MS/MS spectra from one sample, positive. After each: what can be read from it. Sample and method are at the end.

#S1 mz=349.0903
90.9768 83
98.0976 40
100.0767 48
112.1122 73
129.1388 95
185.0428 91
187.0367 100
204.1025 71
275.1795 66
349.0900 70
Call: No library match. No formula scored well. Mass differences fit C6H10O5 to 187.0367. By mass alone: 129.1388 C7H17N2+, 112.1122 C7H14N+. RT 1.8 min.

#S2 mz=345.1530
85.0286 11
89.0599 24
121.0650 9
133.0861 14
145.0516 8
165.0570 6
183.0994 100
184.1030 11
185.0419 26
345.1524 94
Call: Ion C14H26NaO8+, likely [M+Na]+ of C14H26O8; structure open. Estimated probability 0.71. RT 1.9 min.
Assigned peaks: m/z 85.0286 C4H5O2+ | m/z 89.0599 C4H9O2+ | m/z 121.0650 C8H9O+ | m/z 133.0861 C6H13O3+ | m/z 183.0994 C8H16NaO3+ | m/z 185.0419 C6H10NaO5+ | m/z 345.1524 C14H26NaO8+ precursor

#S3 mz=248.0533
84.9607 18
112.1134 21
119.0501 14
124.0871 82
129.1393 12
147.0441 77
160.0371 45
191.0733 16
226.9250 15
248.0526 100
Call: Ion formula C10H11NNaO5+; adduct and structure open. This ion alone may not settle the call. RT 1.9 min.

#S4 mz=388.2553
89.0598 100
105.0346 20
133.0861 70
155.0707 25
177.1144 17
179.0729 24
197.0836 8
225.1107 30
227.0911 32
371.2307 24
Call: Likely Octaethylene glycol, OCCOCCOCCOCCOCCOCCOCCOCCO (C16H34O9, [M+NH4]+). Estimated probability 0.75. RT 1.9 min.
Structure candidates for C16H34O9 [M+NH4]+, most likely first: Octaethylene glycol, OCCOCCOCCOCCOCCOCCOCCOCCO 0.75 | none of these 0.25
Assigned peaks: m/z 89.0598 C4H9O2+ from *CCOCCO | m/z 133.0861 C6H13O3+ from *CCOCCOCCO | m/z 155.0707 C8H11O3+ | m/z 177.1144 C11H15NO+•

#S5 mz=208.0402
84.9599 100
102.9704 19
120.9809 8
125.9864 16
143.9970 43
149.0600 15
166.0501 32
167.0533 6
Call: Likely calcium adduct ion: CaC7H10N3O2+. This scan alone may not settle the call. Estimated probability 0.76. RT 1.9 min.

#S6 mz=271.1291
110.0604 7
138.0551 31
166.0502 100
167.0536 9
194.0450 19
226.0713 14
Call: Best ion formula, uncertain: C12H19N2O5+. Estimated probability 0.52. RT 1.9 min.
Structure candidates for C12H15NO5 [M+NH4]+, most likely first: CCOC1Oc2cc(OC)ccc2N(OC)C1=O (in silico) 0.11 | none of these 0.89
Assigned peaks: m/z 110.0604 C6H8NO+ | m/z 138.0551 C7H8NO2+ | m/z 166.0502 C8H8NO3+ | m/z 194.0450 C9H8NO4+ (loss of C3H11NO) | m/z 226.0713 C10H12NO5+ (loss of C2H7N)

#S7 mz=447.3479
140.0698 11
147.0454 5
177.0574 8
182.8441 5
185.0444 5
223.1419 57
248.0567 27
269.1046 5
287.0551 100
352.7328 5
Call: Best ion formula, uncertain: C28H47O4+. This scan alone may not settle the call. Some main peaks are unassigned, so the spectrum may be mixed. RT 1.9 min.

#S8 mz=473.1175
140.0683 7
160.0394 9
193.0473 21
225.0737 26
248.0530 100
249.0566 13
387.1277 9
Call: Best ion formula, uncertain: C20H22N2NaO10+. Estimated probability 0.57. RT 1.9 min.
Assigned peaks: m/z 140.0683 C5H11NNaO2+ | m/z 160.0394 C9H6NO2+ | m/z 193.0473 C8H10NaO4+ | m/z 225.0737 C9H14NaO5+ | m/z 248.0530 C10H11NNaO5+

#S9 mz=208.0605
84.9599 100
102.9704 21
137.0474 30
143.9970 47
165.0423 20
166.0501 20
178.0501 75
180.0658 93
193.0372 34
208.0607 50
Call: Likely calcium adduct ion: CaC4H14N3O4+. Estimated probability 0.82. RT 1.9 min.

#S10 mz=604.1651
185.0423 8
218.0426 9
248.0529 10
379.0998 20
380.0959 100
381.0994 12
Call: Ion C26H31NNaO14+, likely [M+Na]+ of C26H31NO14; structure open. Estimated probability 0.75. RT 1.9 min.
Assigned peaks: m/z 185.0423 C6H10NaO5+ | m/z 218.0426 C9H9NNaO4+ | m/z 248.0529 C10H11NNaO5+ | m/z 379.0998 C16H20NaO9+ | m/z 380.0959 C15H19NNaO9+

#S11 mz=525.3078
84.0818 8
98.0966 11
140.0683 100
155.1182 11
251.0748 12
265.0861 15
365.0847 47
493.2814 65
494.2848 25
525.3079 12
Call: Ion formula C29H41N4O5+; adduct and structure open. This scan alone may not settle the call. RT 1.9 min.

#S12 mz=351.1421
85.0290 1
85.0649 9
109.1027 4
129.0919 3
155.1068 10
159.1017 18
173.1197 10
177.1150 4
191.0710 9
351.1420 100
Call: Best ion formula, uncertain: C16H24NaO7+. Estimated probability 0.64. RT 1.9 min.
Assigned peaks: m/z 85.0290 C4H5O2+ | m/z 85.0649 C5H9O+ | m/z 129.0919 C7H13O2+ | m/z 155.1068 C9H15O2+ | m/z 159.1017 C8H15O3+ | m/z 191.0710 C11H11O3+ | m/z 351.1420 C16H24NaO7+ precursor

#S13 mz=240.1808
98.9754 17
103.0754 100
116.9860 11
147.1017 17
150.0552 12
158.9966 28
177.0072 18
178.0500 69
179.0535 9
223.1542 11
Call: Best structure, with high confidence: Tetraglyme, COCCOCCOCCOCCOC (C10H22O5, [M+NH4]+). Some main peaks are unassigned, so the spectrum may be mixed. RT 2.0 min.

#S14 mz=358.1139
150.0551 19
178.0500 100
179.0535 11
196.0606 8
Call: Likely HMBOA + O-Hex, COc1ccc2c(c1)OC(OC1OC(CO)C(O)C(O)C1O)C(=O)N2 or a close isomer (C15H19NO9, [M+H]+). Estimated probability 0.75. RT 2.0 min.
Structure candidates for C15H19NO9 [M+H]+, most likely first: HMBOA + O-Hex, COc1ccc2c(c1)OC(OC1OC(CO)C(O)C(O)C1O)C(=O)N2 0.75 | COc1ccc2c(c1)OC(C1OC(CO)C(O)C(O)C1O)C(=O)N2O 0.03 | none of these 0.22
Assigned peaks: m/z 150.0551 C8H8NO2+ | m/z 178.0500 C9H8NO3+ | m/z 196.0606 C9H10NO4+

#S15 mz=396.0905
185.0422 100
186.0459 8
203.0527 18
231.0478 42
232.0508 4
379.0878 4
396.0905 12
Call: Likely DIMBOA + O-Hex, COc1ccc2c(c1)OC(OC1OC(CO)C(O)C(O)C1O)C(=O)N2O or a close isomer (C15H19NO10, [M+Na]+). Estimated probability 0.86. RT 2.0 min.
Structure candidates for C15H19NO10 [M+Na]+, most likely first: DIMBOA + O-Hex, COc1ccc2c(c1)OC(OC1OC(CO)C(O)C(O)C1O)C(=O)N2O 0.86 | none of these 0.14
Assigned peaks: m/z 185.0422 C6H10NaO5+ | m/z 203.0527 C6H12NaO6+ | m/z 231.0478 C7H12NaO7+ | m/z 396.0905 C15H19NNaO10+ precursor

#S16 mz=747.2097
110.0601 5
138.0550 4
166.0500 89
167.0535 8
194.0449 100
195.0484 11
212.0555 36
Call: Best ion formula, uncertain: C30H39N2O20+. Estimated probability 0.88. RT 2.0 min.
Structure candidates for C15H19NO10 [2M+H]+, most likely first: DIMBOA + O-Hex, COc1ccc2c(c1)OC(OC1OC(CO)C(O)C(O)C1O)C(=O)N2O 0.30 | none of these 0.70
Assigned peaks: m/z 110.0601 C6H8NO+ | m/z 138.0550 C7H8NO2+ | m/z 166.0500 C8H8NO3+ | m/z 194.0449 C9H8NO4+ | m/z 212.0555 C9H10NO5+

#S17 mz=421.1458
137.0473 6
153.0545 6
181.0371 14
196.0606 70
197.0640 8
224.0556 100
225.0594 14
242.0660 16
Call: Likely COc1ccc2c(c1OC)OC(OC1OC(CO)C(O)C(O)C1O)C(=O)N2O or a close isomer (C16H21NO11, [M+NH4]+). Estimated probability 0.72. RT 2.0 min.
Structure candidates for C16H21NO11 [M+NH4]+, most likely first: COc1ccc2c(c1OC)OC(OC1OC(CO)C(O)C(O)C1O)C(=O)N2O 0.72 | none of these 0.28
Assigned peaks: m/z 153.0545 C8H9O3+ | m/z 181.0371 C8H7NO4+• | m/z 196.0606 C9H10NO4+ | m/z 224.0556 C10H10NO5+ | m/z 242.0660 C10H12NO6+

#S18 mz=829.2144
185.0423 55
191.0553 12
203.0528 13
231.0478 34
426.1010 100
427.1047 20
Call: Best ion formula, uncertain: C32H42N2NaO22+. Class: Organooxygen compounds. Estimated probability 0.54. RT 2.0 min.
Assigned peaks: m/z 185.0423 C6H10NaO5+ | m/z 191.0553 C7H11O6+ | m/z 203.0528 C6H12NaO6+ | m/z 231.0478 C7H12NaO7+ | m/z 426.1010 C16H21NNaO11+

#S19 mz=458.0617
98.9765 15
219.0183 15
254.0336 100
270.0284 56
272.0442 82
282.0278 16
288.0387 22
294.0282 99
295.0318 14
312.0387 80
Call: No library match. No formula scored well. RT 2.1 min.

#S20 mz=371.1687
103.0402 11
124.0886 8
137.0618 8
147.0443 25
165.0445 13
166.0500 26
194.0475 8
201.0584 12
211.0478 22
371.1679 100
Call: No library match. No formula scored well. RT 2.1 min.

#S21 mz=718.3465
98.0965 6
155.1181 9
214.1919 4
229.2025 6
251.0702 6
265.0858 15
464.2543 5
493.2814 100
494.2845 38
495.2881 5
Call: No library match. Ranked ion formulas (unconfirmed): C39H52N5O4S2+ (97% of fragment height). By mass alone: 155.1181 C8H15N2O+, 98.0965 C6H12N+. RT 2.1 min.

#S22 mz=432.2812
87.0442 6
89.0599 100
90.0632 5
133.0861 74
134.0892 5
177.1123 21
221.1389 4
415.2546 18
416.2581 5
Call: Likely Nonaethylene glycol, OCCOCCOCCOCCOCCOCCOCCOCCOCCO (C18H38O10, [M+NH4]+). Estimated probability 0.88. RT 2.1 min.
Structure candidates for C18H38O10 [M+NH4]+, most likely first: Nonaethylene glycol, OCCOCCOCCOCCOCCOCCOCCOCCOCCO 0.88 | none of these 0.12
Assigned peaks: m/z 87.0442 C4H7O2+ | m/z 89.0599 C4H9O2+ from *CCOCCO | m/z 133.0861 C6H13O3+ from *CCOCCOCCO | m/z 177.1123 C8H17O4+ from *CCOCCOCCOCCO | m/z 221.1389 C10H21O5+ from *CCOCCOCCOCCOCCO | m/z 415.2546 C18H39O10+ (loss of NH3)

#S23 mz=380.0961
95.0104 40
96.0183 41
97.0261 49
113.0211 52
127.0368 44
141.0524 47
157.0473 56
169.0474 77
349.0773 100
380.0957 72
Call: Ion C15H19NNaO9+, likely [M+Na]+ of C15H19NO9; structure open. Estimated probability 0.81. RT 2.1 min.
Structure candidates for C15H19NO9 [M+Na]+, most likely first: CON1C(=O)C(OC2OC(CO)C(O)C(O)C2O)Oc2ccccc21 0.45 | none of these 0.55
Assigned peaks: m/z 95.0104 C3H4NaO2+ | m/z 97.0261 C3H6NaO2+ | m/z 113.0211 C3H6NaO3+ | m/z 127.0368 C4H8NaO3+ | m/z 141.0524 C5H10NaO3+ | m/z 157.0473 C5H10NaO4+ | m/z 169.0474 C6H10NaO4+ | m/z 349.0773 C14H16NNaO8+• | m/z 380.0957 C15H19NNaO9+ precursor

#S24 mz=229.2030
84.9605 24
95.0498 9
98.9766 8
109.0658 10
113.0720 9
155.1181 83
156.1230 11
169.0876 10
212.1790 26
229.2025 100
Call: Ion C11H25N4O+, likely [M+H]+ of C11H24N4O; structure open. This scan alone may not settle the call. Estimated probability 0.83. RT 2.1 min.
Structure candidates for C11H24N4O [M+H]+, most likely first: N-(3-aminopropyl)-N'-(3-isocyanatopropyl)butane-1,4-diamine, NCCCNCCCCNCCCN=C=O 0.12 | NCCCNCCCCN1CCCNC1=O (in silico) 0.10 | none of these 0.78
Assigned peaks: m/z 95.0498 C6H7O+ | m/z 109.0658 C7H9O+ | m/z 113.0720 C5H9N2O+ | m/z 155.1181 C8H15N2O+ (loss of C3H10N2) | m/z 229.2025 C11H25N4O+ precursor

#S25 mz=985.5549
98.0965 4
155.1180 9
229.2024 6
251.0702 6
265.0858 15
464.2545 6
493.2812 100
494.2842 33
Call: Best ion formula, uncertain: C56H73N8O8+. Estimated probability 0.62. RT 2.1 min.
Assigned peaks: m/z 98.0965 C6H12N+ | m/z 155.1180 C8H15N2O+ | m/z 229.2024 C11H25N4O+ | m/z 251.0702 C16H11O3+

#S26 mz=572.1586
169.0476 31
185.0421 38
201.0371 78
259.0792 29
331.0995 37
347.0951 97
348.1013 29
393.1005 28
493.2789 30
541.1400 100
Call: Best ion formula, uncertain: C22H31NNaO15+. Estimated probability 0.64. RT 2.1 min.
Assigned peaks: m/z 169.0476 C6H10NaO4+ | m/z 185.0421 C6H10NaO5+ | m/z 201.0371 C6H10NaO6+ | m/z 259.0792 C9H16NaO7+ | m/z 331.0995 C12H20NaO9+ | m/z 347.0951 C12H20NaO10+ | m/z 393.1005 C13H22NaO12+ | m/z 541.1400 C21H28NNaO14+•

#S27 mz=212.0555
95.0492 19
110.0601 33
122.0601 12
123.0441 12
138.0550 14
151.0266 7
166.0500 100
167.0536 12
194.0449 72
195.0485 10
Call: Likely DIMBOA, COc1ccc2c(c1)OC(O)C(=O)N2O (C9H9NO5, [M+H]+). Estimated probability 0.79. RT 2.2 min.
Structure candidates for C9H9NO5 [M+H]+, most likely first: DIMBOA, COc1ccc2c(c1)OC(O)C(=O)N2O 0.79 | none of these 0.21
Assigned peaks: m/z 95.0492 C6H7O+ | m/z 110.0601 C6H8NO+ | m/z 122.0601 C7H8NO+ (loss of C2H2O4) | m/z 123.0441 C7H7O2+ (loss of C2H3NO3) | m/z 138.0550 C7H8NO2+ (loss of C2H2O3) | m/z 166.0500 C8H8NO3+ (loss of CH2O2) | m/z 194.0449 C9H8NO4+ (loss of H2O)

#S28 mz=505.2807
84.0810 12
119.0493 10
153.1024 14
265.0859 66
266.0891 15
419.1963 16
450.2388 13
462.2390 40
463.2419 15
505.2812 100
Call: Best ion formula, uncertain: C29H37N4O4+. Estimated probability 0.59. RT 2.2 min.
Assigned peaks: m/z 84.0810 C5H10N+ | m/z 119.0493 C8H7O+ | m/z 153.1024 C8H13N2O+ | m/z 265.0859 C17H13O3+ | m/z 419.1963 C25H27N2O4+ (loss of C4H10N2) | m/z 450.2388 C26H32N3O4+ (loss of C3H5N) | m/z 462.2390 C27H32N3O4+ (loss of C2H5N) | m/z 505.2812 C29H37N4O4+ precursor

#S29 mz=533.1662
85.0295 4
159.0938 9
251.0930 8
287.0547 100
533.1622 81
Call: Best ion formula, uncertain: C24H30NaO12+. This scan alone may not settle the call. Estimated probability 0.75. RT 2.2 min.
Assigned peaks: m/z 287.0547 C15H11O6+ | m/z 533.1622 C24H30NaO12+ precursor

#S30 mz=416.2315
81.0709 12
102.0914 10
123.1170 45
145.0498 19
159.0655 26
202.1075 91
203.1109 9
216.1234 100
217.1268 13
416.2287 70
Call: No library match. No formula scored well. By mass alone: 159.0655 C7H11O4+, 145.0498 C6H9O4+, 123.1170 C9H15+, 102.0914 C5H12NO+. RT 2.2 min.

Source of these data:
Sample origin: Zea mays
Acquired on: Q-Exactive
Preparation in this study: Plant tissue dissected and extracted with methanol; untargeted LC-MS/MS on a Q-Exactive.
Material: corn plant tissue
Treatment: untreated control
Extract: methanol
Data set: Corn-Bacillus Interaction V
